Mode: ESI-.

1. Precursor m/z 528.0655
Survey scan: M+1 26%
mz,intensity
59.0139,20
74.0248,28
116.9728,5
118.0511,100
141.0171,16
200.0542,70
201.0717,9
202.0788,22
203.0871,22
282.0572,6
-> Fragments with one fitting formula: 118.0511 C4H8NO3-, 74.0248 C2H4NO2-, 59.0139 C2H3O2-. Possible markers: 74.0248 (glycinate). Retention time: 256 s. Energy setting: 40.

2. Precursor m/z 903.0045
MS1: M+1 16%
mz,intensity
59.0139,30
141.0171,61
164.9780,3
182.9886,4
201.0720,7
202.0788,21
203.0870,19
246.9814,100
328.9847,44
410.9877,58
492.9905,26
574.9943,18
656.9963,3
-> Reads as salt cluster ion (C18H29N2O25Na10-). Confidence 0.51. Retention time: 251 s. Energy setting: 40.

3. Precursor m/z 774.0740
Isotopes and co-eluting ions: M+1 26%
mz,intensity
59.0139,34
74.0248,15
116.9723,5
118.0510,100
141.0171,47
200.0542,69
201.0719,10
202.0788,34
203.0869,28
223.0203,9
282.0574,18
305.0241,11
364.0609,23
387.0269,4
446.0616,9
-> Fragments with one fitting formula: 118.0510 C4H8NO3-, 74.0248 C2H4NO2-, 59.0139 C2H3O2-. Possible markers: 74.0248 (glycinate). Retention time: 256 s. Energy setting: 40.

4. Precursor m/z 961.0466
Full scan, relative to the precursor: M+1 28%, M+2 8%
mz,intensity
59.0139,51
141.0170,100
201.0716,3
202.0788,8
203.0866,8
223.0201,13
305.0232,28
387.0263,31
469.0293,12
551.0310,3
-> Reads as salt cluster ion (C24H36O24Na11-). Confidence 0.62. Retention time: 250 s. Energy setting: 40.

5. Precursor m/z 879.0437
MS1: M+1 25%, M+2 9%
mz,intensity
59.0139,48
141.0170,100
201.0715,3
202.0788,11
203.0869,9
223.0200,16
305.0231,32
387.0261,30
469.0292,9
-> Reads as salt cluster ion (C22H33O22Na10-). Confidence 0.92. Retention time: 250 s. Energy setting: 40.

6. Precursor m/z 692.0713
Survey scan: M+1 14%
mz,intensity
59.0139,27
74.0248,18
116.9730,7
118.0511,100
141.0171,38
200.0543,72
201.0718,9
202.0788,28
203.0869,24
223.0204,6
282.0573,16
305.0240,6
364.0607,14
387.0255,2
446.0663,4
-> Fragments with one fitting formula: 118.0511 C4H8NO3-, 74.0248 C2H4NO2-, 59.0139 C2H3O2-. Possible markers: 74.0248 (glycinate). Retention time: 256 s. Energy setting: 40.

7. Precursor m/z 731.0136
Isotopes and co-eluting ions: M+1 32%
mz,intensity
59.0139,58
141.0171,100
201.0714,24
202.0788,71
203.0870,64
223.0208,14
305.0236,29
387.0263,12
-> Reads as salt cluster ion (C16H27O20PNa7-). Confidence 0.61. Retention time: 253 s. Energy setting: 40.

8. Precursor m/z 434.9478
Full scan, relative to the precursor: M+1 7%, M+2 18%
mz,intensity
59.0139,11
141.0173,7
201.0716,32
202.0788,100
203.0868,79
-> Reads as salt cluster ion (C8H15O12PNaK2-). A better scan would help confirm this. Confidence 0.77. Retention time: 241 s. Energy setting: 40.

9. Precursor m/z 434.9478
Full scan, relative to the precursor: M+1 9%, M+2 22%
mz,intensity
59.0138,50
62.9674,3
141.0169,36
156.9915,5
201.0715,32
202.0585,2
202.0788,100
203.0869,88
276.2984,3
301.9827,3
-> Reads as salt cluster ion (C8H15O12PNaK2-). Confidence 0.79. Retention time: 236 s. Energy setting: 40.

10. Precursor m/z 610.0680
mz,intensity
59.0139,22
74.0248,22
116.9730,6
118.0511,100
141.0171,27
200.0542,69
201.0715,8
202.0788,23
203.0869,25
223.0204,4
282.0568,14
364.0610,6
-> Fragments with one fitting formula: 118.0511 C4H8NO3-, 74.0248 C2H4NO2-, 59.0139 C2H3O2-. Possible markers: 74.0248 (glycinate). Retention time: 256 s. Energy setting: 40.

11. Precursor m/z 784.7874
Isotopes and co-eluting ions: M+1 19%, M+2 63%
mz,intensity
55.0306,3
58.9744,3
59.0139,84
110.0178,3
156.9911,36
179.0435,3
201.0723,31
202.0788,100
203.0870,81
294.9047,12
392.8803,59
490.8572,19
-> Reads as salt cluster ion (C9H13O24S2Na6K2-). A better scan would help confirm this. Confidence 0.79. Retention time: 233 s. Energy setting: 40.

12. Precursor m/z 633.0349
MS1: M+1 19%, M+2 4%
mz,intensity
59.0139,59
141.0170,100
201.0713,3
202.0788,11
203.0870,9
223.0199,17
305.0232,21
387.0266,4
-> Best ion formula, uncertain: C16H24N2NaO19P2-. This ion alone may not settle the call. Confidence 0.62. Retention time: 249 s. Energy setting: 40.
Fragment ions: 59.0139 C2H3O2- | 141.0170 C4H6NaO4-

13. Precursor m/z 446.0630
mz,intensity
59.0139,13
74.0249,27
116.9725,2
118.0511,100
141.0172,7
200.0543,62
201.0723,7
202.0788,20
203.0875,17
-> Fragments with one fitting formula: 118.0511 C4H8NO3-, 74.0249 C2H4NO2-, 59.0139 C2H3O2-. Possible markers: 74.0249 (glycinate). Retention time: 256 s. Energy setting: 40.

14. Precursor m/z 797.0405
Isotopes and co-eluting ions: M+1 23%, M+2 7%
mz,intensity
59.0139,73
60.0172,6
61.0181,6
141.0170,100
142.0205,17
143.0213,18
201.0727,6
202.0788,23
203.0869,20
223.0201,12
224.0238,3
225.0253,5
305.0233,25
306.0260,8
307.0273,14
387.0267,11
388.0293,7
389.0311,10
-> Reads as salt cluster ion (C20H30O20Na9-). Confidence 0.65. Retention time: 251 s. Energy setting: 40.

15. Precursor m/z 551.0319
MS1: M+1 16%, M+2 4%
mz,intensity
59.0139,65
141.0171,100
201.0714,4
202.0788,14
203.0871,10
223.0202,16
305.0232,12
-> Reads as salt cluster ion (C14H21O14Na6-). Confidence 0.60. Retention time: 249 s. Energy setting: 40.

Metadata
Acquired on: Thermo Orbitrap Exploris 120
Preparation in this study: Cells extracted with cold 80% methanol, sonicated, dried and reconstituted. HILIC (Z-HILIC) LC with Orbitrap Exploris 120, negative ESI, full scan m/z 70-1050 at 120000 resolution, data-dependent MS2.
Sample metadata: run type: pooled QC; material: Tumor cells; chromatography: HILIC; Atlantis Premier BEH Z-HILIC Column (2.1 × 100 mm, 1.7 μm)
Project: Metabolic Flux Analysis of Glycolysis and the Pentose Phosphate Pathway Using U-¹³C-Glucose Stable Isotope Tracing in Wild-type and sgTIGAR HT-29 Cl.16E Cells
Accession: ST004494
